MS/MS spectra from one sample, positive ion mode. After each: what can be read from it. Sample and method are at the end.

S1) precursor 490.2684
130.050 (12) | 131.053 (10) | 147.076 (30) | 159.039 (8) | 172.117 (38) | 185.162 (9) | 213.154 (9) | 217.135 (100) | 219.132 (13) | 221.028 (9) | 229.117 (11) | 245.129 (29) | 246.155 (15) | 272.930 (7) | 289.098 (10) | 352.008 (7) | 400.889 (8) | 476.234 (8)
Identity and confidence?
Fragments with one fitting formula: 147.076 C5H11N2O3+, 130.050 C5H8NO3+. Eluted at 142 s.

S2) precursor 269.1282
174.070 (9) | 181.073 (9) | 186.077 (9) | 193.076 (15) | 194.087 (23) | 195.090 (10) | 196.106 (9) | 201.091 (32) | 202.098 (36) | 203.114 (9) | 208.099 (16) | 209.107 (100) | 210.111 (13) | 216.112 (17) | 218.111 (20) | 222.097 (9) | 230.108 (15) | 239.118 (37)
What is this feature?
Precursor loses CH2O to 239.118, C2H4O2 to 209.107. Eluted at 434 s.

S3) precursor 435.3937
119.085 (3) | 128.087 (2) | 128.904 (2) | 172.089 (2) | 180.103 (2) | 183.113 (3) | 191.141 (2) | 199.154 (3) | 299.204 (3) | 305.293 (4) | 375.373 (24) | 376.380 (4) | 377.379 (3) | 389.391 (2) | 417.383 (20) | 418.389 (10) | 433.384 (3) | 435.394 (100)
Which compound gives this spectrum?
Tentative composition C27H51N2O2+. Eluted at 442 s.
Assigned peaks: m/z 435.394 C27H51N2O2+ (precursor) | m/z 417.383 C27H49N2O+ (loss of H2O) | m/z 375.373 C25H47N2+ (loss of C2H4O2) | m/z 305.293 C20H37N2+ | m/z 183.113 C9H15N2O2+ | m/z 119.085 C9H11+

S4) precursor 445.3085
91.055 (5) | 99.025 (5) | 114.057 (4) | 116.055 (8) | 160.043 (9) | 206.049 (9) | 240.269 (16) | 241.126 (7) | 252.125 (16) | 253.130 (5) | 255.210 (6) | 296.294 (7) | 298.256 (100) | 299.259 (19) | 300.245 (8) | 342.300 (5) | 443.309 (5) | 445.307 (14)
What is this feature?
Likely formula C23H44N2O4S ([M+H]+, ion C23H45N2O4S+). Class: Carboxylic acids and derivatives. This scan alone may not settle the call. Eluted at 466 s.
Assigned peaks: m/z 445.307 C23H45N2O4S+ (precursor) | m/z 342.300 C20H40NO3+ | m/z 298.256 C18H36NS+ | m/z 296.294 C19H38NO+ | m/z 241.126 C13H21O2S+ | m/z 240.269 C16H34N+ | m/z 160.043 C6H10NO2S+ | m/z 91.055 C7H7+
Possible structures for C23H44N2O4S [M+H]+ (probability): CCCCCCCCCCCCCCCC1NC(C(=O)NC(C(=O)O)C(C)O)CS1 (in silico) (0.12) | other (0.88)

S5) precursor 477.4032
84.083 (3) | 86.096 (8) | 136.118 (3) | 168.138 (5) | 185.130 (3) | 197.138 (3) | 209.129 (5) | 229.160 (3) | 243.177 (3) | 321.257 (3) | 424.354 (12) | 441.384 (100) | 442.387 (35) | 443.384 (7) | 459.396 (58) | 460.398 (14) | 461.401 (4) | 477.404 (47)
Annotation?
Likely formula C29H52N2O3 ([M+H]+, ion C29H53N2O3+). Eluted at 294 s.

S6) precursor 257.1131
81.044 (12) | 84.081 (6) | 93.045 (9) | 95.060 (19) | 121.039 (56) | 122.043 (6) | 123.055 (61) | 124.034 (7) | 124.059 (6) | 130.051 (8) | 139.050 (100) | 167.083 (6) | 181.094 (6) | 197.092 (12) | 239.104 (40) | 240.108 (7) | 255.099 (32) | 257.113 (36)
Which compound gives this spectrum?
Tentative composition C11H17N2O5+. Eluted at 21 s.
Assigned peaks: m/z 257.113 C11H17N2O5+ (precursor) | m/z 197.092 C9H13N2O3+ (loss of C2H4O2) | m/z 139.050 C6H7N2O2+ | m/z 123.055 C6H7N2O+ | m/z 121.039 C6H5N2O+ | m/z 95.060 C5H7N2+ | m/z 93.045 C5H5N2+ | m/z 84.081 C5H10N+ | m/z 81.044 C4H5N2+

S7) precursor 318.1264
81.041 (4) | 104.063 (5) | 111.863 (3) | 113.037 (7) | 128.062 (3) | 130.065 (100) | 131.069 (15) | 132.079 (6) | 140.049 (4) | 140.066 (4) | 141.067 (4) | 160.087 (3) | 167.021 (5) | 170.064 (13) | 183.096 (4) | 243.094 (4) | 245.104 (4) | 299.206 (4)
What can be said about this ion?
Tentative composition C16H20N3O2S+. Eluted at 200 s.
Assigned peaks: m/z 130.065 C9H8N+

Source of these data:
Source: Mus musculus
Instrument: impact
Method: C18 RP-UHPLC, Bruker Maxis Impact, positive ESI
Health: healthy
Material: caecum tissue
Extract: methanol-water (1:1)
Study: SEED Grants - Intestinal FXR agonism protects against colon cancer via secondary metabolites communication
Keywords: SEED Grants, Mouse, GNPS, Metabolomics
